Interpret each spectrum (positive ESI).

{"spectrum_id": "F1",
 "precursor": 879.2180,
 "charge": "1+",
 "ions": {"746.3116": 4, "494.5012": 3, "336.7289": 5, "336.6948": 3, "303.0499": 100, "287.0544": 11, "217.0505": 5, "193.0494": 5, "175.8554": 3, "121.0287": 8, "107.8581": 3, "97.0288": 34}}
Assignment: Peaks explained: 303.0499 C15H11O7+, 287.0544 C15H11O6+, 217.0505 C12H9O4+, 193.0494 C10H9O4+, 121.0287 C7H5O2+, 97.0288 C5H5O2+. Likely formula C39H42O23 ([M+H]+, ion C39H43O23+). Estimated probability 0.78. RT 3.7 min.

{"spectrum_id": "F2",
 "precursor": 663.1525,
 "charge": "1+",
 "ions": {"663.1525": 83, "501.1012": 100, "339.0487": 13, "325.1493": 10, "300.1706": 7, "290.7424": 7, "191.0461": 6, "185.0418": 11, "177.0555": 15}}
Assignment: Losses from the precursor: C6H10O5 to 501.1012, C12H20O10 to 339.0487. Main product ions: 501.1012 C22H22NaO12+, 339.0487 C16H12NaO7+, 185.0418 C6H10NaO5+, 177.0555 C10H9O3+. Likely formula C28H32O17 ([M+Na]+, ion C28H32NaO17+). Class: Flavonoids. Estimated probability 0.96. RT 3.8 min.
Chance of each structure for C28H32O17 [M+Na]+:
- Isorhamnetin-3,7-di-O-glucoside, COc1cc(-c2oc3cc(OC4OC(CO)C(O)C(O)C4O)cc(O)c3c(=O)c2OC2OC(CO)C(O)C(O)C2O)ccc1O 0.18
- COc1cc(-c2oc3cc(O)cc(O)c3c(=O)c2OC2OC(CO)C(O)C(O)C2O)ccc1OC1OC(CO)C(O)C(O)C1O 0.10
- none of these 0.72

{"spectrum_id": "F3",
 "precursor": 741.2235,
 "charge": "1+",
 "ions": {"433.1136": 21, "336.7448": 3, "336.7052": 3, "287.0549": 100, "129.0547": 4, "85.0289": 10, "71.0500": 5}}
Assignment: Main product ions: 433.1136 C21H21O10+, 287.0549 C15H11O6+. Tentatively CC1OC(Oc2c(-c3ccc(O)cc3)oc3cc(OC4OC(CO)C(O)C(O)C4OC4OC(C)C(O)C(O)C4O)cc(O)c3c2=O)C(O)C(O)C1O or a related isomer (C33H40O19, [M+H]+). Class: Flavonoids. Estimated probability 0.53. RT 3.8 min.
Chance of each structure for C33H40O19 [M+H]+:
- Kaempferol-3-Glucoside-2''-Rhamnoside-7-Rhamnoside, CC1OC(Oc2cc(O)c3c(=O)c(OC4OC(CO)C(O)C(O)C4OC4OC(C)C(O)C(O)C4O)c(-c4ccc(O)cc4)oc3c2)C(O)C(O)C1O 0.16
- CC1OC(Oc2cc(O)c3c(=O)c(OC4OC(C)C(O)C(O)C4OC4OC(CO)C(O)C(O)C4O)c(-c4ccc(O)cc4)oc3c2)C(O)C(O)C1O 0.10
- CC1OC(Oc2c(-c3ccc(O)cc3)oc3cc(OC4OC(CO)C(O)C(O)C4OC4OC(C)C(O)C(O)C4O)cc(O)c3c2=O)C(O)C(O)C1O 0.09
- CC1OC(Oc2cc(O)c3c(=O)c(OC4OC(C)C(OC5OC(CO)C(O)C(O)C5O)C(O)C4O)c(-c4ccc(O)cc4)oc3c2)C(O)C(O)C1O 0.08
- none of these 0.57

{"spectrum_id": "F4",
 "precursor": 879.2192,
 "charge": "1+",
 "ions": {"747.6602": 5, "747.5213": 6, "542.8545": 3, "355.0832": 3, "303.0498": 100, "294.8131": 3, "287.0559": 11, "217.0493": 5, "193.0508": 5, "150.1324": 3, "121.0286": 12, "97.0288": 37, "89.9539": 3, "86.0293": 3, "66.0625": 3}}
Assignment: Peaks explained: 303.0498 C15H11O7+, 97.0288 C5H5O2+. Likely formula C39H42O23 ([M+H]+, ion C39H43O23+). Estimated probability 0.78. RT 3.8 min.

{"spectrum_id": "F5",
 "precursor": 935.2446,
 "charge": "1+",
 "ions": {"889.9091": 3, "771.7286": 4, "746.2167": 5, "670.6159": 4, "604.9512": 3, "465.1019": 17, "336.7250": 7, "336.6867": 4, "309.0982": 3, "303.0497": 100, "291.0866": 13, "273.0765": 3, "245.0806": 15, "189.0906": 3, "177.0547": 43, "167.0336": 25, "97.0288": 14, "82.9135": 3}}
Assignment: Peaks explained: 303.0497 C15H11O7+, 177.0547 C10H9O3+. Tentatively COc1cc(C=CC(=O)OC2C(OC3C(Oc4c(-c5ccc(O)c(O)c5)oc5cc(OC6OC(CO)C(O)C(O)C6O)cc(O)c5c4=O)OC(CO)C(O)C3O)OCC(O)C2O)ccc1O or a related isomer (C42H46O24, [M+H]+). Estimated probability 0.50. RT 3.8 min.
Chance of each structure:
- COc1cc(C=CC(=O)OC2C(OC3C(Oc4c(-c5ccc(O)c(O)c5)oc5cc(OC6OC(CO)C(O)C(O)C6O)cc(O)c5c4=O)OC(CO)C(O)C3O)OCC(O)C2O)ccc1O as [M+H]+ 0.08
- COc1cc(C=CC(=O)OCC2OC(Oc3cc4c(OC5OC(CO)C(O)C(O)C5O)cc(O)cc4[o+]c3-c3cc(O)c(O)c(O)c3)C(OC3OCC(O)C(O)C3O)C(O)C2O)ccc1O as [M]+ 0.06
- COc1cc(C=CC(=O)OCC2OC(OC3C(Oc4c(-c5ccc(O)c(O)c5)oc5cc(OC6OC(CO)C(O)C(O)C6O)cc(O)c5c4=O)OCC(O)C3O)C(O)C(O)C2O)ccc1O as [M+H]+ 0.03
- none of these 0.83

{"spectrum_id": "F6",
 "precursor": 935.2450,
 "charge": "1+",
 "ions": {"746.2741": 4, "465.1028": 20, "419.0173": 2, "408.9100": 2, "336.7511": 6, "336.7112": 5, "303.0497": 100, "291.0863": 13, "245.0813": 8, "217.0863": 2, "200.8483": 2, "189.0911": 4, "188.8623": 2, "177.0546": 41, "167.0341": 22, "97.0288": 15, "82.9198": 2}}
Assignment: Tentatively COc1cc(C=CC(=O)OC2C(OC3C(Oc4c(-c5ccc(O)c(O)c5)oc5cc(OC6OC(CO)C(O)C(O)C6O)cc(O)c5c4=O)OC(CO)C(O)C3O)OCC(O)C2O)ccc1O or a related isomer (C42H46O24, [M+H]+). Class: Flavonoids. Estimated probability 0.50. RT 3.8 min.
Chance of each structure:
- COc1cc(C=CC(=O)OC2C(OC3C(Oc4c(-c5ccc(O)c(O)c5)oc5cc(OC6OC(CO)C(O)C(O)C6O)cc(O)c5c4=O)OC(CO)C(O)C3O)OCC(O)C2O)ccc1O as [M+H]+ 0.08
- COc1cc(C=CC(=O)OCC2OC(Oc3cc4c(OC5OC(CO)C(O)C(O)C5O)cc(O)cc4[o+]c3-c3cc(O)c(O)c(O)c3)C(OC3OCC(O)C(O)C3O)C(O)C2O)ccc1O as [M]+ 0.06
- COc1cc(C=CC(=O)OCC2OC(OC3C(Oc4c(-c5ccc(O)c(O)c5)oc5cc(OC6OC(CO)C(O)C(O)C6O)cc(O)c5c4=O)OCC(O)C3O)C(O)C(O)C2O)ccc1O as [M+H]+ 0.03
- none of these 0.83

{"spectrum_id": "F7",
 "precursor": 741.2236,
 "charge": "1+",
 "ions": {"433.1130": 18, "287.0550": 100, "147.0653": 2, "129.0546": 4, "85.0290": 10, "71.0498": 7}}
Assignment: Peaks explained: 433.1130 C21H21O10+, 287.0550 C15H11O6+, 85.0290 C4H5O2+. Tentatively CC1OC(Oc2c(-c3ccc(O)cc3)oc3cc(OC4OC(CO)C(O)C(O)C4OC4OC(C)C(O)C(O)C4O)cc(O)c3c2=O)C(O)C(O)C1O or a related isomer (C33H40O19, [M+H]+). Class: Flavonoids. Estimated probability 0.53. RT 3.8 min.
Chance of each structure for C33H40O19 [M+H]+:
- Kaempferol-3-Glucoside-2''-Rhamnoside-7-Rhamnoside, CC1OC(Oc2cc(O)c3c(=O)c(OC4OC(CO)C(O)C(O)C4OC4OC(C)C(O)C(O)C4O)c(-c4ccc(O)cc4)oc3c2)C(O)C(O)C1O 0.16
- CC1OC(Oc2cc(O)c3c(=O)c(OC4OC(C)C(O)C(O)C4OC4OC(CO)C(O)C(O)C4O)c(-c4ccc(O)cc4)oc3c2)C(O)C(O)C1O 0.10
- CC1OC(Oc2c(-c3ccc(O)cc3)oc3cc(OC4OC(CO)C(O)C(O)C4OC4OC(C)C(O)C(O)C4O)cc(O)c3c2=O)C(O)C(O)C1O 0.09
- CC1OC(Oc2cc(O)c3c(=O)c(OC4OC(C)C(OC5OC(CO)C(O)C(O)C5O)C(O)C4O)c(-c4ccc(O)cc4)oc3c2)C(O)C(O)C1O 0.08
- none of these 0.57

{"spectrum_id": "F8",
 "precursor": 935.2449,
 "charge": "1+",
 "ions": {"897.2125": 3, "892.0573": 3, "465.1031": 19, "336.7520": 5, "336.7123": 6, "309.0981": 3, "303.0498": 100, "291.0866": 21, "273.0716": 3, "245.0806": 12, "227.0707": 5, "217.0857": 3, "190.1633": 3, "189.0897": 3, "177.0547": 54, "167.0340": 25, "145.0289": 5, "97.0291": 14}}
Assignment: Assigned ions: 303.0498 C15H11O7+, 177.0547 C10H9O3+, 167.0340 C8H7O4+. Tentatively COc1cc(C=CC(=O)OC2C(OC3C(Oc4c(-c5ccc(O)c(O)c5)oc5cc(OC6OC(CO)C(O)C(O)C6O)cc(O)c5c4=O)OC(CO)C(O)C3O)OCC(O)C2O)ccc1O or a related isomer (C42H46O24, [M+H]+). Estimated probability 0.50. RT 3.8 min.
Chance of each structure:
- COc1cc(C=CC(=O)OC2C(OC3C(Oc4c(-c5ccc(O)c(O)c5)oc5cc(OC6OC(CO)C(O)C(O)C6O)cc(O)c5c4=O)OC(CO)C(O)C3O)OCC(O)C2O)ccc1O as [M+H]+ 0.08
- COc1cc(C=CC(=O)OCC2OC(Oc3cc4c(OC5OC(CO)C(O)C(O)C5O)cc(O)cc4[o+]c3-c3cc(O)c(O)c(O)c3)C(OC3OCC(O)C(O)C3O)C(O)C2O)ccc1O as [M]+ 0.06
- COc1cc(C=CC(=O)OCC2OC(OC3C(Oc4c(-c5ccc(O)c(O)c5)oc5cc(OC6OC(CO)C(O)C(O)C6O)cc(O)c5c4=O)OCC(O)C3O)C(O)C(O)C2O)ccc1O as [M+H]+ 0.03
- none of these 0.83

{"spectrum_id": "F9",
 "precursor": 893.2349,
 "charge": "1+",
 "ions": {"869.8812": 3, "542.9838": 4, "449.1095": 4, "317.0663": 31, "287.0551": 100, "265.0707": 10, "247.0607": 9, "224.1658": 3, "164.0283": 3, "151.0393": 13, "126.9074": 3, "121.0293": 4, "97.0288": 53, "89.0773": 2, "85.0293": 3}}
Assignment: Peaks explained: 317.0663 C16H13O7+, 287.0551 C15H11O6+, 265.0707 C13H13O6+, 247.0607 C13H11O5+, 151.0393 C8H7O3+, 97.0288 C5H5O2+. Likely formula C40H44O23 ([M+H]+, ion C40H45O23+). Estimated probability 0.72. RT 3.8 min.

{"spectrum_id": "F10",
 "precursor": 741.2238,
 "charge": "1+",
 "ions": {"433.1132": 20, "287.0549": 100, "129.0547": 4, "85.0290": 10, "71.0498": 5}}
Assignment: Fragments: 433.1132 C21H21O10+, 287.0549 C15H11O6+, 85.0290 C4H5O2+. Tentatively CC1OC(Oc2c(-c3ccc(O)cc3)oc3cc(OC4OC(CO)C(O)C(O)C4OC4OC(C)C(O)C(O)C4O)cc(O)c3c2=O)C(O)C(O)C1O or a related isomer (C33H40O19, [M+H]+). Class: Flavonoids. Estimated probability 0.53. RT 3.8 min.
Chance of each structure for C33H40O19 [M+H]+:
- Kaempferol-3-Glucoside-2''-Rhamnoside-7-Rhamnoside, CC1OC(Oc2cc(O)c3c(=O)c(OC4OC(CO)C(O)C(O)C4OC4OC(C)C(O)C(O)C4O)c(-c4ccc(O)cc4)oc3c2)C(O)C(O)C1O 0.16
- CC1OC(Oc2cc(O)c3c(=O)c(OC4OC(C)C(O)C(O)C4OC4OC(CO)C(O)C(O)C4O)c(-c4ccc(O)cc4)oc3c2)C(O)C(O)C1O 0.10
- CC1OC(Oc2c(-c3ccc(O)cc3)oc3cc(OC4OC(CO)C(O)C(O)C4OC4OC(C)C(O)C(O)C4O)cc(O)c3c2=O)C(O)C(O)C1O 0.09
- CC1OC(Oc2cc(O)c3c(=O)c(OC4OC(C)C(OC5OC(CO)C(O)C(O)C5O)C(O)C4O)c(-c4ccc(O)cc4)oc3c2)C(O)C(O)C1O 0.08
- none of these 0.57

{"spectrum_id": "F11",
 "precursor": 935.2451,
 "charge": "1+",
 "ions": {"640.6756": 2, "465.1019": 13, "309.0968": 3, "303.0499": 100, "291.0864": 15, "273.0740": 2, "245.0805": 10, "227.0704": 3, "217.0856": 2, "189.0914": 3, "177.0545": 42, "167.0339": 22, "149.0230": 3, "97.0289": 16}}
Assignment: Fragment formulas: 303.0499 C15H11O7+, 177.0545 C10H9O3+, 167.0339 C8H7O4+, 97.0289 C5H5O2+. Tentatively COc1cc(C=CC(=O)OC2C(OC3C(Oc4c(-c5ccc(O)c(O)c5)oc5cc(OC6OC(CO)C(O)C(O)C6O)cc(O)c5c4=O)OC(CO)C(O)C3O)OCC(O)C2O)ccc1O or a related isomer (C42H46O24, [M+H]+). Class: Flavonoids. Estimated probability 0.51. RT 3.8 min.
Chance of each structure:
- COc1cc(C=CC(=O)OC2C(OC3C(Oc4c(-c5ccc(O)c(O)c5)oc5cc(OC6OC(CO)C(O)C(O)C6O)cc(O)c5c4=O)OC(CO)C(O)C3O)OCC(O)C2O)ccc1O as [M+H]+ 0.08
- COc1cc(C=CC(=O)OCC2OC(Oc3cc4c(OC5OC(CO)C(O)C(O)C5O)cc(O)cc4[o+]c3-c3cc(O)c(O)c(O)c3)C(OC3OCC(O)C(O)C3O)C(O)C2O)ccc1O as [M]+ 0.06
- COc1cc(C=CC(=O)OCC2OC(OC3C(Oc4c(-c5ccc(O)c(O)c5)oc5cc(OC6OC(CO)C(O)C(O)C6O)cc(O)c5c4=O)OCC(O)C3O)C(O)C(O)C2O)ccc1O as [M+H]+ 0.03
- none of these 0.83

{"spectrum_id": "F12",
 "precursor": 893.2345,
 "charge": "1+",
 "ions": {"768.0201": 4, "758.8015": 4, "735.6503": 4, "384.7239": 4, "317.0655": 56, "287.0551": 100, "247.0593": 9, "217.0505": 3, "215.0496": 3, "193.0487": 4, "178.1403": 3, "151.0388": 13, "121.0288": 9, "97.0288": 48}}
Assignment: Assigned ions: 317.0655 C16H13O7+, 287.0551 C15H11O6+, 97.0288 C5H5O2+. Likely formula C40H44O23 ([M+H]+, ion C40H45O23+). Estimated probability 0.72. RT 3.9 min.

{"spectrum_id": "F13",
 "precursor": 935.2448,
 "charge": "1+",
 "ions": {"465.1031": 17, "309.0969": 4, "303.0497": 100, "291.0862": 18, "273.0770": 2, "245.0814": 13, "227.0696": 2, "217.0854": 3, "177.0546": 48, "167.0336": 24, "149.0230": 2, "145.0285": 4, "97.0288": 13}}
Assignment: Peaks explained: 303.0497 C15H11O7+, 177.0546 C10H9O3+. Tentatively COc1cc(C=CC(=O)OC2C(OC3C(Oc4c(-c5ccc(O)c(O)c5)oc5cc(OC6OC(CO)C(O)C(O)C6O)cc(O)c5c4=O)OC(CO)C(O)C3O)OCC(O)C2O)ccc1O or a related isomer (C42H46O24, [M+H]+). Class: Flavonoids. Estimated probability 0.51. RT 3.9 min.
Chance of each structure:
- COc1cc(C=CC(=O)OC2C(OC3C(Oc4c(-c5ccc(O)c(O)c5)oc5cc(OC6OC(CO)C(O)C(O)C6O)cc(O)c5c4=O)OC(CO)C(O)C3O)OCC(O)C2O)ccc1O as [M+H]+ 0.08
- COc1cc(C=CC(=O)OCC2OC(Oc3cc4c(OC5OC(CO)C(O)C(O)C5O)cc(O)cc4[o+]c3-c3cc(O)c(O)c(O)c3)C(OC3OCC(O)C(O)C3O)C(O)C2O)ccc1O as [M]+ 0.06
- COc1cc(C=CC(=O)OCC2OC(OC3C(Oc4c(-c5ccc(O)c(O)c5)oc5cc(OC6OC(CO)C(O)C(O)C6O)cc(O)c5c4=O)OCC(O)C3O)C(O)C(O)C2O)ccc1O as [M+H]+ 0.03
- none of these 0.83

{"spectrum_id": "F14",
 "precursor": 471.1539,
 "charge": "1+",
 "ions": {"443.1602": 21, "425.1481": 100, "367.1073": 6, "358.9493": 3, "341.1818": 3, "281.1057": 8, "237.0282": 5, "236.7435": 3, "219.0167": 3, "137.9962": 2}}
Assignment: Losses from the precursor: CO to 443.1602, CH2O2 to 425.1481. RT 3.9 min.

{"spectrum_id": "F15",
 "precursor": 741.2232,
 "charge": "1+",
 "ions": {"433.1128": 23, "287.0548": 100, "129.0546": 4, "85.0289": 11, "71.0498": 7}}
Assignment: Peaks explained: 433.1128 C21H21O10+, 287.0548 C15H11O6+, 85.0289 C4H5O2+. Tentatively CC1OC(Oc2c(-c3ccc(O)cc3)oc3cc(OC4OC(CO)C(O)C(O)C4OC4OC(C)C(O)C(O)C4O)cc(O)c3c2=O)C(O)C(O)C1O or a related isomer (C33H40O19, [M+H]+). Class: Flavonoids. Estimated probability 0.53. RT 3.9 min.
Chance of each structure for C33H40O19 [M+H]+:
- Kaempferol-3-Glucoside-2''-Rhamnoside-7-Rhamnoside, CC1OC(Oc2cc(O)c3c(=O)c(OC4OC(CO)C(O)C(O)C4OC4OC(C)C(O)C(O)C4O)c(-c4ccc(O)cc4)oc3c2)C(O)C(O)C1O 0.16
- CC1OC(Oc2cc(O)c3c(=O)c(OC4OC(C)C(O)C(O)C4OC4OC(CO)C(O)C(O)C4O)c(-c4ccc(O)cc4)oc3c2)C(O)C(O)C1O 0.10
- CC1OC(Oc2c(-c3ccc(O)cc3)oc3cc(OC4OC(CO)C(O)C(O)C4OC4OC(C)C(O)C(O)C4O)cc(O)c3c2=O)C(O)C(O)C1O 0.09
- CC1OC(Oc2cc(O)c3c(=O)c(OC4OC(C)C(OC5OC(CO)C(O)C(O)C5O)C(O)C4O)c(-c4ccc(O)cc4)oc3c2)C(O)C(O)C1O 0.08
- none of these 0.57

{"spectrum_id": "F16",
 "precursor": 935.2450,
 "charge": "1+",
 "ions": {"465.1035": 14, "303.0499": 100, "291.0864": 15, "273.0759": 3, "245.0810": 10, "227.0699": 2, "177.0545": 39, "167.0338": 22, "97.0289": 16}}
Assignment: Main product ions: 303.0499 C15H11O7+, 177.0545 C10H9O3+. Tentatively COc1cc(C=CC(=O)OC2C(OC3C(Oc4c(-c5ccc(O)c(O)c5)oc5cc(OC6OC(CO)C(O)C(O)C6O)cc(O)c5c4=O)OC(CO)C(O)C3O)OCC(O)C2O)ccc1O or a related isomer (C42H46O24, [M+H]+). Class: Flavonoids. Estimated probability 0.51. RT 3.9 min.
Chance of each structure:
- COc1cc(C=CC(=O)OC2C(OC3C(Oc4c(-c5ccc(O)c(O)c5)oc5cc(OC6OC(CO)C(O)C(O)C6O)cc(O)c5c4=O)OC(CO)C(O)C3O)OCC(O)C2O)ccc1O as [M+H]+ 0.08
- COc1cc(C=CC(=O)OCC2OC(Oc3cc4c(OC5OC(CO)C(O)C(O)C5O)cc(O)cc4[o+]c3-c3cc(O)c(O)c(O)c3)C(OC3OCC(O)C(O)C3O)C(O)C2O)ccc1O as [M]+ 0.06
- COc1cc(C=CC(=O)OCC2OC(OC3C(Oc4c(-c5ccc(O)c(O)c5)oc5cc(OC6OC(CO)C(O)C(O)C6O)cc(O)c5c4=O)OCC(O)C3O)C(O)C(O)C2O)ccc1O as [M+H]+ 0.03
- none of these 0.83

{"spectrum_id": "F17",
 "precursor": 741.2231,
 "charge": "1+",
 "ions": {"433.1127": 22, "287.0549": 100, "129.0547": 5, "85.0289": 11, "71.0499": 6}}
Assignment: Assigned ions: 433.1127 C21H21O10+, 287.0549 C15H11O6+, 85.0289 C4H5O2+. Tentatively CC1OC(Oc2c(-c3ccc(O)cc3)oc3cc(OC4OC(CO)C(O)C(O)C4OC4OC(C)C(O)C(O)C4O)cc(O)c3c2=O)C(O)C(O)C1O or a related isomer (C33H40O19, [M+H]+). Class: Flavonoids. Estimated probability 0.53. RT 3.9 min.
Chance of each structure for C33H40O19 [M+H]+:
- Kaempferol-3-Glucoside-2''-Rhamnoside-7-Rhamnoside, CC1OC(Oc2cc(O)c3c(=O)c(OC4OC(CO)C(O)C(O)C4OC4OC(C)C(O)C(O)C4O)c(-c4ccc(O)cc4)oc3c2)C(O)C(O)C1O 0.16
- CC1OC(Oc2cc(O)c3c(=O)c(OC4OC(C)C(O)C(O)C4OC4OC(CO)C(O)C(O)C4O)c(-c4ccc(O)cc4)oc3c2)C(O)C(O)C1O 0.10
- CC1OC(Oc2c(-c3ccc(O)cc3)oc3cc(OC4OC(CO)C(O)C(O)C4OC4OC(C)C(O)C(O)C4O)cc(O)c3c2=O)C(O)C(O)C1O 0.09
- CC1OC(Oc2cc(O)c3c(=O)c(OC4OC(C)C(OC5OC(CO)C(O)C(O)C5O)C(O)C4O)c(-c4ccc(O)cc4)oc3c2)C(O)C(O)C1O 0.08
- none of these 0.57

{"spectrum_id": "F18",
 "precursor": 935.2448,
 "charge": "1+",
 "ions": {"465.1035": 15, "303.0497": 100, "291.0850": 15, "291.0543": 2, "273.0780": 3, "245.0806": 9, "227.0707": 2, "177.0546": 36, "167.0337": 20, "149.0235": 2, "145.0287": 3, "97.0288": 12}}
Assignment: Main product ions: 465.1035 C21H21O12+, 303.0497 C15H11O7+, 177.0546 C10H9O3+, 167.0337 C8H7O4+. Tentatively COc1cc(C=CC(=O)OC2C(OC3C(Oc4c(-c5ccc(O)c(O)c5)oc5cc(OC6OC(CO)C(O)C(O)C6O)cc(O)c5c4=O)OC(CO)C(O)C3O)OCC(O)C2O)ccc1O or a related isomer (C42H46O24, [M+H]+). Estimated probability 0.51. RT 3.9 min.
Chance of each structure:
- COc1cc(C=CC(=O)OC2C(OC3C(Oc4c(-c5ccc(O)c(O)c5)oc5cc(OC6OC(CO)C(O)C(O)C6O)cc(O)c5c4=O)OC(CO)C(O)C3O)OCC(O)C2O)ccc1O as [M+H]+ 0.08
- COc1cc(C=CC(=O)OCC2OC(Oc3cc4c(OC5OC(CO)C(O)C(O)C5O)cc(O)cc4[o+]c3-c3cc(O)c(O)c(O)c3)C(OC3OCC(O)C(O)C3O)C(O)C2O)ccc1O as [M]+ 0.06
- COc1cc(C=CC(=O)OCC2OC(OC3C(Oc4c(-c5ccc(O)c(O)c5)oc5cc(OC6OC(CO)C(O)C(O)C6O)cc(O)c5c4=O)OCC(O)C3O)C(O)C(O)C2O)ccc1O as [M+H]+ 0.03
- none of these 0.83

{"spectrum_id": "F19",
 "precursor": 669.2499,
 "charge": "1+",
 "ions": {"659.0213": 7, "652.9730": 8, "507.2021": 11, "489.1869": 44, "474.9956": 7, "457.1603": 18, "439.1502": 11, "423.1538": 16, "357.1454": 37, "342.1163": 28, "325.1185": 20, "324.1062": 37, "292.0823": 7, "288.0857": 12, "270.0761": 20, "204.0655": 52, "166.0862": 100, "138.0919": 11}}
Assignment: Losses from the precursor: C6H12O6 to 489.1869. Fragments with one fitting formula: 138.0919 C8H12NO+. Tentative formulas, best first: C30H41N2O15+, score 0.12. RT 3.9 min.

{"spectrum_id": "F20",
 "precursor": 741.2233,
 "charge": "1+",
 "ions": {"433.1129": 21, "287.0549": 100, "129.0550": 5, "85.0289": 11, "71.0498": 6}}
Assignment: Tentatively CC1OC(Oc2c(-c3ccc(O)cc3)oc3cc(OC4OC(CO)C(O)C(O)C4OC4OC(C)C(O)C(O)C4O)cc(O)c3c2=O)C(O)C(O)C1O or a related isomer (C33H40O19, [M+H]+). Class: Flavonoids. Estimated probability 0.53. RT 3.9 min.
Chance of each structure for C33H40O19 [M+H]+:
- Kaempferol-3-Glucoside-2''-Rhamnoside-7-Rhamnoside, CC1OC(Oc2cc(O)c3c(=O)c(OC4OC(CO)C(O)C(O)C4OC4OC(C)C(O)C(O)C4O)c(-c4ccc(O)cc4)oc3c2)C(O)C(O)C1O 0.16
- CC1OC(Oc2cc(O)c3c(=O)c(OC4OC(C)C(O)C(O)C4OC4OC(CO)C(O)C(O)C4O)c(-c4ccc(O)cc4)oc3c2)C(O)C(O)C1O 0.10
- CC1OC(Oc2c(-c3ccc(O)cc3)oc3cc(OC4OC(CO)C(O)C(O)C4OC4OC(C)C(O)C(O)C4O)cc(O)c3c2=O)C(O)C(O)C1O 0.09
- CC1OC(Oc2cc(O)c3c(=O)c(OC4OC(C)C(OC5OC(CO)C(O)C(O)C5O)C(O)C4O)c(-c4ccc(O)cc4)oc3c2)C(O)C(O)C1O 0.08
- none of these 0.57

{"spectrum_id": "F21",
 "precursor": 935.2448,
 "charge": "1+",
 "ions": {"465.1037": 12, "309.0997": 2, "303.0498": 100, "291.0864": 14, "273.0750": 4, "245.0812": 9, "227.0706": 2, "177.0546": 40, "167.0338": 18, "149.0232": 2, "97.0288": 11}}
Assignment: Fragments: 303.0498 C15H11O7+, 177.0546 C10H9O3+. Tentatively COc1cc(C=CC(=O)OC2C(OC3C(Oc4c(-c5ccc(O)c(O)c5)oc5cc(OC6OC(CO)C(O)C(O)C6O)cc(O)c5c4=O)OC(CO)C(O)C3O)OCC(O)C2O)ccc1O or a related isomer (C42H46O24, [M+H]+). Class: Flavonoids. Estimated probability 0.51. RT 3.9 min.
Chance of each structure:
- COc1cc(C=CC(=O)OC2C(OC3C(Oc4c(-c5ccc(O)c(O)c5)oc5cc(OC6OC(CO)C(O)C(O)C6O)cc(O)c5c4=O)OC(CO)C(O)C3O)OCC(O)C2O)ccc1O as [M+H]+ 0.08
- COc1cc(C=CC(=O)OCC2OC(Oc3cc4c(OC5OC(CO)C(O)C(O)C5O)cc(O)cc4[o+]c3-c3cc(O)c(O)c(O)c3)C(OC3OCC(O)C(O)C3O)C(O)C2O)ccc1O as [M]+ 0.06
- COc1cc(C=CC(=O)OCC2OC(OC3C(Oc4c(-c5ccc(O)c(O)c5)oc5cc(OC6OC(CO)C(O)C(O)C6O)cc(O)c5c4=O)OCC(O)C3O)C(O)C(O)C2O)ccc1O as [M+H]+ 0.03
- none of these 0.83

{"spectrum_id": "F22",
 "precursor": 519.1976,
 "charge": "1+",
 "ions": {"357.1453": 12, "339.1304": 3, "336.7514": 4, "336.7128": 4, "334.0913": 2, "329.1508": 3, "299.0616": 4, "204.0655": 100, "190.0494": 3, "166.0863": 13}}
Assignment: Losses from the precursor: C6H10O5 to 357.1453. Tentative composition C25H31N2O10+. This ion alone may not settle the call. Estimated probability 0.68. RT 3.9 min.

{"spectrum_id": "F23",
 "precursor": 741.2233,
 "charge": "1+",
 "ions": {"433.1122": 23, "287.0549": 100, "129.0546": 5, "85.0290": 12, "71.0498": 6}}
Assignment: Fragments: 433.1122 C21H21O10+, 287.0549 C15H11O6+, 85.0290 C4H5O2+, 71.0498 C4H7O+. Tentatively CC1OC(Oc2c(-c3ccc(O)cc3)oc3cc(OC4OC(CO)C(O)C(O)C4OC4OC(C)C(O)C(O)C4O)cc(O)c3c2=O)C(O)C(O)C1O or a related isomer (C33H40O19, [M+H]+). Class: Flavonoids. Estimated probability 0.53. RT 3.9 min.
Chance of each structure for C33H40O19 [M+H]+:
- Kaempferol-3-Glucoside-2''-Rhamnoside-7-Rhamnoside, CC1OC(Oc2cc(O)c3c(=O)c(OC4OC(CO)C(O)C(O)C4OC4OC(C)C(O)C(O)C4O)c(-c4ccc(O)cc4)oc3c2)C(O)C(O)C1O 0.16
- CC1OC(Oc2cc(O)c3c(=O)c(OC4OC(C)C(O)C(O)C4OC4OC(CO)C(O)C(O)C4O)c(-c4ccc(O)cc4)oc3c2)C(O)C(O)C1O 0.10
- CC1OC(Oc2c(-c3ccc(O)cc3)oc3cc(OC4OC(CO)C(O)C(O)C4OC4OC(C)C(O)C(O)C4O)cc(O)c3c2=O)C(O)C(O)C1O 0.09
- CC1OC(Oc2cc(O)c3c(=O)c(OC4OC(C)C(OC5OC(CO)C(O)C(O)C5O)C(O)C4O)c(-c4ccc(O)cc4)oc3c2)C(O)C(O)C1O 0.08
- none of these 0.57

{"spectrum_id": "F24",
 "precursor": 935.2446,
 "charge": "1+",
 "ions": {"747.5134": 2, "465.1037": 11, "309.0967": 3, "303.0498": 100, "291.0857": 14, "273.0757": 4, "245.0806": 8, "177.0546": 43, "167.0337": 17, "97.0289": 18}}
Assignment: Fragments: 303.0498 C15H11O7+, 177.0546 C10H9O3+, 167.0337 C8H7O4+, 97.0289 C5H5O2+. Tentatively COc1cc(C=CC(=O)OC2C(OC3C(Oc4c(-c5ccc(O)c(O)c5)oc5cc(OC6OC(CO)C(O)C(O)C6O)cc(O)c5c4=O)OC(CO)C(O)C3O)OCC(O)C2O)ccc1O or a related isomer (C42H46O24, [M+H]+). Class: Flavonoids. Estimated probability 0.51. RT 3.9 min.
Chance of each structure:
- COc1cc(C=CC(=O)OC2C(OC3C(Oc4c(-c5ccc(O)c(O)c5)oc5cc(OC6OC(CO)C(O)C(O)C6O)cc(O)c5c4=O)OC(CO)C(O)C3O)OCC(O)C2O)ccc1O as [M+H]+ 0.08
- COc1cc(C=CC(=O)OCC2OC(Oc3cc4c(OC5OC(CO)C(O)C(O)C5O)cc(O)cc4[o+]c3-c3cc(O)c(O)c(O)c3)C(OC3OCC(O)C(O)C3O)C(O)C2O)ccc1O as [M]+ 0.06
- COc1cc(C=CC(=O)OCC2OC(OC3C(Oc4c(-c5ccc(O)c(O)c5)oc5cc(OC6OC(CO)C(O)C(O)C6O)cc(O)c5c4=O)OCC(O)C3O)C(O)C(O)C2O)ccc1O as [M+H]+ 0.03
- none of these 0.83

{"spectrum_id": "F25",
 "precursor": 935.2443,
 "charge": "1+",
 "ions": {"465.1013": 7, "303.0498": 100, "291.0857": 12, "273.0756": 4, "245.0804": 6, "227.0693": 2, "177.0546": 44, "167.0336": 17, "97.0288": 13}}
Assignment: Peaks explained: 303.0498 C15H11O7+, 291.0857 C15H15O6+, 245.0804 C14H13O4+, 177.0546 C10H9O3+, 167.0336 C8H7O4+, 97.0288 C5H5O2+. Tentatively COc1cc(C=CC(=O)OC2C(OC3C(Oc4c(-c5ccc(O)c(O)c5)oc5cc(OC6OC(CO)C(O)C(O)C6O)cc(O)c5c4=O)OC(CO)C(O)C3O)OCC(O)C2O)ccc1O or a related isomer (C42H46O24, [M+H]+). Class: Flavonoids. Estimated probability 0.51. RT 3.9 min.
Chance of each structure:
- COc1cc(C=CC(=O)OC2C(OC3C(Oc4c(-c5ccc(O)c(O)c5)oc5cc(OC6OC(CO)C(O)C(O)C6O)cc(O)c5c4=O)OC(CO)C(O)C3O)OCC(O)C2O)ccc1O as [M+H]+ 0.08
- COc1cc(C=CC(=O)OCC2OC(Oc3cc4c(OC5OC(CO)C(O)C(O)C5O)cc(O)cc4[o+]c3-c3cc(O)c(O)c(O)c3)C(OC3OCC(O)C(O)C3O)C(O)C2O)ccc1O as [M]+ 0.06
- COc1cc(C=CC(=O)OCC2OC(OC3C(Oc4c(-c5ccc(O)c(O)c5)oc5cc(OC6OC(CO)C(O)C(O)C6O)cc(O)c5c4=O)OCC(O)C3O)C(O)C(O)C2O)ccc1O as [M+H]+ 0.03
- none of these 0.83

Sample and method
Sample origin: Astragalus canadensis
Mass spectrometer: Orbitrap Fusion
Setting: botanical garden, adult live plants
Study: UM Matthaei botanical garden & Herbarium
Keywords: Plant peptides
